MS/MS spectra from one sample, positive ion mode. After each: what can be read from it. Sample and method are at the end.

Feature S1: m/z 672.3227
{"peaks": {"85.029": [25, "C4H5O2+"], "97.029": [5, "C5H5O2+"], "127.039": [12, "C6H7O3+"], "145.049": [27, "C6H9O4+"], "163.060": [5, "C6H11O5+"], "175.112": [6, "C12H15O+"], "239.142": 2, "243.138": 3, "285.185": [100, "C19H25O2+"], "313.179": [16, "C20H25O3+"], "331.190": [84, "C20H27O4+"]}}
ID: Ion formula probably C32H50NO14+. Estimated probability 0.83. Retention 352 s.

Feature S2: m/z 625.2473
{"peaks": {"287.054": [4, "C15H11O6+"], "431.167": [12, "C21H28NaO8+"], "447.201": 2, "463.194": [100, "C22H32NaO9+"], "625.245": [83, "C28H42NaO14+ (precursor)"]}}
ID: Ion formula probably C28H42NaO14+. Estimated probability 0.83. Retention 353 s.

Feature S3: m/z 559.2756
{"peaks": {"81.070": [27, "C6H9+"], "121.065": [8, "C8H9O+"], "123.117": [93, "C9H15+"], "127.039": [18, "C6H7O3+"], "133.065": [10, "C9H9O+"], "141.127": [7, "C9H17O+"], "151.076": [14, "C9H11O2+"], "151.112": [29, "C10H15O+"], "161.060": [10, "C10H9O2+"], "169.086": [28, "C9H13O3+"], "169.122": [100, "C10H17O2+"], "187.133": [61, "C10H19O3+"], "193.086": [8, "C11H13O3+"], "211.096": [59, "C11H15O4+"], "295.153": [12, "C16H23O5+"], "313.163": [10, "C16H25O6+"], "331.174": [47, "C16H27O7+"], "559.271": [16, "C27H43O12+ (precursor)"]}}
ID: C27H43O12+; most likely C27H42O12 as [M+H]+. No structure assigned. Likely class: Prenol lipids. Estimated probability 0.86. Retention 357 s.

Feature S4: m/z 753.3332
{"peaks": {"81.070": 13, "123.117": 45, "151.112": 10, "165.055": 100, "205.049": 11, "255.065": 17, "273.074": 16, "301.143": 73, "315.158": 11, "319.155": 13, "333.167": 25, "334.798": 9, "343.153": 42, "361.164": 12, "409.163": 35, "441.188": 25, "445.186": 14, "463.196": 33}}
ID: Fragments with one fitting formula: 151.112 C10H15O+, 123.117 C9H15+, 81.070 C6H9+. No confident formula. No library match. Retention 357 s.

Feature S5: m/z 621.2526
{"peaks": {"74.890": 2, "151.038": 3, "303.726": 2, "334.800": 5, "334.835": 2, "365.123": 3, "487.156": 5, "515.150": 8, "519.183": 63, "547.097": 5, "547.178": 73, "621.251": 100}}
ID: Composition C31H41O13+; not identified further. A better scan would help confirm this. Retention 358 s.

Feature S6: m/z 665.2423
{"peaks": {"85.029": [12, "C4H5O2+"], "88.878": 8, "132.148": 8, "145.050": [7, "C6H9O4+"], "204.124": 8, "324.261": 9, "334.786": 11, "334.819": 14, "347.094": [73, "C12H20NaO10+"], "348.098": 100, "349.099": 82, "471.162": [18, "C23H28NaO9+"], "503.184": 45}}
ID: Ion formula probably C30H42NaO15+. Estimated probability 0.70. Retention 364 s.

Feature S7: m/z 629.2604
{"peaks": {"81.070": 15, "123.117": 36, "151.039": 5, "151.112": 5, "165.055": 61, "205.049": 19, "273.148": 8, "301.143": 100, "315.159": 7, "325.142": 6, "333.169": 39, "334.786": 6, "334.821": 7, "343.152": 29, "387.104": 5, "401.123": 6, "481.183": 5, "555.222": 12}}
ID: Ranked ion formulas (unconfirmed): C33H41O12+ (88% of fragment height). Top candidate: [M+H]+ of C33H40O12. Assuming C33H41O12+: fragments: 555.222 C30H35O10+, 481.183 C27H29O8+, 401.123 C21H21O8+, 343.152 C20H23O5+, 333.169 C19H25O5+, 325.142 C20H21O4+, 315.159 C19H23O4+, 301.143 C18H21O4+, 273.148 C17H21O3+, 205.049 C11H9O4+, 165.055 C9H9O3+, 151.112 C10H15O+, 151.039 C8H7O3+, 123.117 C9H15+, 81.070 C6H9+. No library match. Retention 370 s.

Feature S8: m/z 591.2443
{"peaks": {"90.923": 5, "127.039": [12, "C6H7O3+"], "147.036": 5, "199.111": [10, "C14H15O+"], "269.190": [10, "C19H25O+"], "277.880": 5, "279.173": [16, "C20H23O+"], "281.189": [10, "C20H25O+"], "297.185": [52, "C20H25O2+"], "299.200": [22, "C20H27O2+"], "305.709": 6, "315.196": [24, "C20H27O3+"], "325.179": [100, "C21H25O3+"], "334.805": 12, "334.841": 10, "343.190": [51, "C21H27O4+"], "422.877": 7, "516.383": 7}}
ID: Ion formula probably C30H39O12+. Estimated probability 0.71. Retention 372 s.

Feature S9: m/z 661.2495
{"peaks": {"54.938": 2, "62.993": 2, "157.875": 2, "246.276": 2, "366.819": 3, "387.010": 3, "412.185": 3, "413.193": 26, "559.218": [6, "C29H35O11+"], "587.215": 7, "617.256": [14, "C32H41O12+ (CO2 lost)"], "619.239": [100, "C31H39O13+ (C2H2O lost)"], "643.248": 2, "661.247": [80, "C33H41O14+ (precursor)"]}}
ID: C33H41O14+; most likely C33H40O14 as [M+H]+. No structure assigned. Likely class: Flavonoids. A better scan would help confirm this. Estimated probability 0.92. Retention 389 s.

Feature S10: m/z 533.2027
{"peaks": {"107.049": 3, "161.059": [12, "C10H9O2+"], "167.070": [100, "C9H11O3+"], "175.075": [27, "C11H11O2+"], "187.075": [31, "C12H11O2+"], "189.091": 3, "191.070": [13, "C11H11O3+"], "199.075": [9, "C13H11O2+"], "249.091": 3, "261.090": 3, "281.117": [10, "C18H17O3+"], "289.086": [6, "C19H13O3+"], "293.118": 4, "309.112": [17, "C19H17O4+"], "321.112": [14, "C20H17O4+"], "326.116": 3, "341.138": [32, "C20H21O5+"], "353.138": [19, "C21H21O5+"]}}
ID: Tentatively COc1cc(C2Oc3c(OC)cc(C=CCO)cc3C2COC2OC(CO)C(O)C(O)C2O)cc(OC)c1O or a related isomer (C27H34O12, [M+H-H2O]+). Likely class: 2-arylbenzofuran flavonoids. Estimated probability 0.51. Retention 393 s.

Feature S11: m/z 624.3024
{"peaks": {"161.060": [7, "C10H9O2+"], "167.070": [100, "C9H11O3+"], "175.075": [20, "C11H11O2+"], "179.070": [9, "C10H11O3+"], "187.075": [15, "C12H11O2+"], "191.070": [21, "C11H11O3+"], "199.076": [5, "C13H11O2+"], "205.086": [5, "C12H13O3+"], "207.102": 2, "209.080": [5, "C11H13O4+"], "281.116": [5, "C18H17O3+"], "289.086": 3, "309.112": [11, "C19H17O4+"], "321.111": [8, "C20H17O4+"], "341.138": [46, "C20H21O5+"], "353.138": 20, "371.146": 6, "415.211": 4}}
ID: C31H46NO12+; most likely C31H42O12 as [M+NH4]+. No structure assigned. Estimated probability 0.89. Retention 393 s.
Candidates for C31H42O12 [M+NH4]+, with the chance of each: CCCCOCC=Cc1cc(OC)c2c(c1)C(COC1OC(CO)C(O)C(O)C1O)C(c1cc(OC)c(O)c(OC)c1)O2 (in silico) 12%; CCCCOCC=Cc1cc(OC)c2c(c1)C(CO)C(c1cc(OC)c(OC3OC(CO)C(O)C(O)C3O)c(OC)c1)O2 (in silico) 5%; other 83%

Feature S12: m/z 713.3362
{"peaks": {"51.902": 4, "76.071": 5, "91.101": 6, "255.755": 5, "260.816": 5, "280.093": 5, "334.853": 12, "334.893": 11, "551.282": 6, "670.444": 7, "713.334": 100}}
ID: Ion formula probably C33H54NaO15+. This ion alone may not settle the call. Retention 394 s.

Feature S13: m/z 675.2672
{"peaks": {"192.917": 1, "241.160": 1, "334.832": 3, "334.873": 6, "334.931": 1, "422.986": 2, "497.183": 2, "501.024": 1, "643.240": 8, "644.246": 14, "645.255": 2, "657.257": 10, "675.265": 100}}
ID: Losses from the precursor: H2O to 657.257, CH2O to 645.255, CH4O to 643.240. No confident formula. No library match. Retention 408 s.

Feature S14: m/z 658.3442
{"peaks": {"85.029": [37, "C4H5O2+"], "91.039": 3, "97.029": [9, "C5H5O2+"], "109.029": 3, "127.039": [21, "C6H7O3+"], "144.065": 3, "145.049": [35, "C6H9O4+"], "163.060": [10, "C6H11O5+"], "163.112": [7, "C11H15O+"], "229.158": 4, "271.206": [10, "C19H27O+"], "275.164": [54, "C17H23O3+"], "317.211": [100, "C20H29O3+"]}}
ID: C32H52NO13+; most likely C32H48O13 as [M+NH4]+. No structure assigned. Estimated probability 0.76. Retention 412 s.

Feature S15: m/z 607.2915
{"peaks": {"82.917": 4, "85.940": 3, "182.864": 4, "312.214": 4, "334.863": 9, "334.899": 6, "357.138": [4, "C26H17N2+"], "487.212": [25, "C31H27N4O2+"], "538.410": 3, "547.269": [48, "C34H35N4O3+ (C2H4O2 lost)"], "607.291": [100, "C36H39N4O5+ (precursor)"]}}
ID: Ion formula probably C36H39N4O5+. Estimated probability 0.51. Retention 415 s.
Candidates for C36H38N4O5 [M+H]+, with the chance of each: C=Cc1c(C)c2cc3nc(c4c5[nH]c(cc6nc(cc1[nH]2)C(C)=C6CC)c(C)c5=C(O)C4C(=O)OC)C(CCC(=O)OC)C=3C 21%; C=CC1=C(C)c2cc3[nH]c(cc4c(CCC(=O)O)c(C)c(cc5nc(cc1n2)C(C)=C5C=C)n4CCO)c(CCC(=O)O)c3C 3%; other 76%

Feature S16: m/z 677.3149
{"peaks": {"105.905": 3, "214.967": [3, "C3H3O11+"], "334.871": 10, "334.910": 4, "347.094": [31, "C12H20NaO10+"], "550.153": 4, "677.313": [100, "C33H50NaO13+ (precursor)"]}}
ID: Ion formula probably C33H50NaO13+. Estimated probability 0.51. Retention 416 s.

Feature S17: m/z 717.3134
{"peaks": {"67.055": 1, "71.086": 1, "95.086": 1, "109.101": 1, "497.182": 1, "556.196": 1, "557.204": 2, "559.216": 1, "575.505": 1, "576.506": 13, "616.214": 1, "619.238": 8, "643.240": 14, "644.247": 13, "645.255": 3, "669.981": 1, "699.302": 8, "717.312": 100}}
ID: Losses from the precursor: H2O to 699.302. Fragments with one fitting formula: 109.101 C8H13+, 95.086 C7H11+, 71.086 C5H11+, 67.055 C5H7+. No confident formula. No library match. Retention 438 s.

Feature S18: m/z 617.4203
{"peaks": {"81.070": [19, "C6H9+"], "83.086": [32, "C6H11+"], "95.086": [16, "C7H11+"], "107.086": [11, "C8H11+"], "119.086": [10, "C9H11+"], "121.101": [12, "C9H13+"], "145.101": [12, "C11H13+"], "147.117": [12, "C11H15+"], "151.075": [10, "C9H11O2+"], "165.091": [18, "C10H13O2+"], "181.122": [22, "C11H17O2+"], "207.138": [10, "C13H19O2+"], "221.153": [64, "C14H21O2+"], "233.154": [11, "C15H21O2+"], "335.256": 10, "339.289": [12, "C21H39O3+"], "525.357": [100, "C33H49O5+ (C7H8 lost)"], "617.419": [93, "C40H57O5+ (precursor)"]}}
ID: C40H57O5+; most likely C40H56O5 as [M+H]+. No structure assigned. Likely class: Prenol lipids. Estimated probability 0.81. Retention 439 s.

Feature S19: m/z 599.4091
{"peaks": {"121.101": [5, "C9H13+"], "147.081": [5, "C10H11O+"], "165.091": [33, "C10H13O2+"], "171.116": [5, "C13H15+"], "181.123": [6, "C11H17O2+"], "183.117": [6, "C14H15+"], "185.133": [4, "C14H17+"], "203.143": [15, "C14H19O+"], "221.153": [100, "C14H21O2+"], "247.169": [16, "C16H23O2+"], "287.200": [10, "C19H27O2+"], "299.201": [6, "C20H27O2+"], "365.246": [5, "C25H33O2+"], "391.265": 6, "427.284": [8, "C27H39O4+"], "507.347": [6, "C33H47O4+ (C7H8 lost)"], "519.347": [5, "C34H47O4+ (C6H8 lost)"], "599.410": [42, "C40H55O4+ (precursor)"]}}
ID: Ion formula probably C40H55O4+. Likely class: Prenol lipids. Estimated probability 0.76. Retention 447 s.

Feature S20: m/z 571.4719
{"peaks": {"55.055": [14, "C4H7+"], "57.071": [14, "C4H9+"], "67.055": [16, "C5H7+"], "69.070": [27, "C5H9+"], "71.086": [11, "C5H11+"], "79.055": [13, "C6H7+"], "81.070": [21, "C6H9+"], "83.086": [36, "C6H11+"], "93.070": [20, "C7H9+"], "95.086": [21, "C7H11+"], "97.101": [36, "C7H13+"], "107.086": [14, "C8H11+"], "109.101": [12, "C8H13+"], "111.117": [16, "C8H15+"], "121.101": [23, "C9H13+"], "133.101": [8, "C10H13+"], "135.117": [14, "C10H15+"], "571.472": [100, "C37H63O4+ (precursor)"]}}
ID: Ion formula probably C37H63O4+. Retention 461 s.

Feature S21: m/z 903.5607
{"peaks": {"503.243": 13, "521.255": 9, "537.249": [29, "C32H33N4O4+"], "538.257": 34, "546.224": 4, "547.228": 11, "564.230": 6, "565.243": [43, "C33H33N4O5+"], "575.271": 8, "581.275": [10, "C34H37N4O5+"], "593.261": [4, "C36H37N2O6+"], "606.244": [17, "C35H34N4O6+•"], "607.252": [39, "C35H35N4O6+"], "623.247": 3, "624.254": [23, "C35H36N4O7+•"], "625.264": [100, "C35H37N4O7+"], "885.551": [18, "C55H73N4O6+ (H2O lost)"], "903.559": [40, "C55H75N4O7+ (precursor)"]}}
ID: Tentatively C=Cc1c(C)c2cc3nc(c4c5nc(cc6[nH]c(cc1[nH]2)c(C)c6CC)C(C)=C5C(=O)OC4(O)C(=O)OC)C(CCC(=O)OCC=C(C)CCCC(C)CCCC(C)CCCC(C)C)C3C or a related isomer (C55H74N4O7, [M+H]+). Likely class: Tetrapyrroles and derivatives. Estimated probability 0.62. Retention 468 s.
Candidates for C55H74N4O7 [M+H]+, with the chance of each: C=Cc1c(C)c2cc3nc(c4c5nc(cc6[nH]c(cc1[nH]2)c(C)c6CC)C(C)=C5C(=O)OC4(O)C(=O)OC)C(CCC(=O)OCC=C(C)CCCC(C)CCCC(C)CCCC(C)C)C3C 62%; other 38%

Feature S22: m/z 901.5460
{"peaks": {"517.223": 2, "529.223": 4, "545.218": [27, "C33H29N4O4+"], "547.232": [7, "C33H31N4O4+"], "562.220": 3, "563.228": [35, "C33H31N4O5+"], "573.213": [10, "C34H29N4O5+"], "575.267": 4, "589.244": [4, "C35H33N4O5+"], "591.227": 4, "595.254": 3, "605.239": [95, "C35H33N4O6+"], "607.254": [8, "C35H35N4O6+"], "622.241": [17, "C35H34N4O7+•"], "623.249": [100, "C35H35N4O7+"], "873.550": [9, "C54H73N4O6+ (CO lost)"], "883.536": [8, "C55H71N4O6+ (H2O lost)"], "901.545": [42, "C55H73N4O7+ (precursor)"]}}
ID: Ion formula probably C55H73N4O7+. Estimated probability 0.64. Retention 469 s.
Candidates for C55H72N4O7 [M+H]+, with the chance of each: C=CC1=C(C)C2=NC1=CC1=NC(=C(CC)C1=CO)C=c1[nH]c3c(c1C)C(=O)C(O)(C(=O)OC)C=3C1=NC(=C2)C(C)C1CCC(=O)OCC=C(C)CCCC(C)CCCC(C)CCCC(C)C 50%; other 50%

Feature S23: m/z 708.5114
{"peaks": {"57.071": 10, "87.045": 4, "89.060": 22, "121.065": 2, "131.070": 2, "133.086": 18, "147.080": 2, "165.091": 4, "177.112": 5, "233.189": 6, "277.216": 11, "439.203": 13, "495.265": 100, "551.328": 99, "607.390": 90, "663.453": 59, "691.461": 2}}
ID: Losses from the precursor: C2H7N to 663.453. Fragments with one fitting formula: 133.086 C6H13O3+, 89.060 C4H9O2+. Possible markers: 133.086 (polyethylene glycol unit), 89.060 (polyethylene glycol unit). No confident formula. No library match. Retention 487 s.

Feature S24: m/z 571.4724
{"peaks": {"55.055": [15, "C4H7+"], "57.071": [14, "C4H9+"], "67.055": [16, "C5H7+"], "69.070": [30, "C5H9+"], "71.086": [13, "C5H11+"], "79.055": [13, "C6H7+"], "81.070": [21, "C6H9+"], "83.086": [33, "C6H11+"], "93.070": [21, "C7H9+"], "95.086": [20, "C7H11+"], "97.101": [36, "C7H13+"], "107.086": [14, "C8H11+"], "109.101": [11, "C8H13+"], "111.117": [15, "C8H15+"], "121.101": [23, "C9H13+"], "133.101": [7, "C10H13+"], "135.117": [13, "C10H15+"], "571.471": [100, "C37H63O4+ (precursor)"]}}
ID: Ion formula probably C37H63O4+. Retention 508 s.

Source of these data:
Organism: Fraxinus pennsylvanica
Mass spectrometer: Orbitrap Fusion
Study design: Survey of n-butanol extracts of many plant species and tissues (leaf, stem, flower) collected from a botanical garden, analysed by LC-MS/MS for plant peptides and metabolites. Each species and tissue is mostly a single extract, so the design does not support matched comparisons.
Setting: botanical garden, adult live plants
Material: leaf
Data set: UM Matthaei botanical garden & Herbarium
Tags: Plant peptides
